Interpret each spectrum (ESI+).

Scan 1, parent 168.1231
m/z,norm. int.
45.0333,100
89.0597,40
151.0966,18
Likely Triethylene glycol, OCCOCCOCCO (C6H14O4, [M+NH4]+). Class: Organooxygen compounds.
Assigned peaks: 45.0333: C2H5O+; 89.0597: C4H9O2+ from *CCOCCO; 151.0966: C6H15O4+
Candidates for C6H14O4 [M+NH4]+, with the chance of each: 79% Triethylene glycol, OCCOCCOCCO; 21% none of these

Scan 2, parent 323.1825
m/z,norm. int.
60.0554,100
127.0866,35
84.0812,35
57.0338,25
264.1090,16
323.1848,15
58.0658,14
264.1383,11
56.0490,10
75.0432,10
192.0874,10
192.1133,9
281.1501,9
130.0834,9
Neutral losses: C3H9N to 264.1090. Low-mass fragments fit 127.0866 C6H11N2O+, 84.0812 C5H10N+, 57.0338 C3H5O+, 56.0490 C3H6N+. Possible markers: 84.0812 (lysine or pipecolate immonium). Tentative formulas, best first: C14H23N6O3+, score 0.29. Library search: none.

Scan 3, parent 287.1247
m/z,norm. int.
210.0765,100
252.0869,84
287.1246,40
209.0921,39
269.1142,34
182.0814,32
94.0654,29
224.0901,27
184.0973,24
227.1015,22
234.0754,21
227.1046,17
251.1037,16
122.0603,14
Neutral losses: H2O to 269.1142, H2O + NH3 to 252.0869, 2 H2O to 251.1037, C2H4O2 to 227.1046. Low-mass fragments fit 122.0603 C7H8NO+, 94.0654 C6H8N+. No formula scored well. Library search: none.
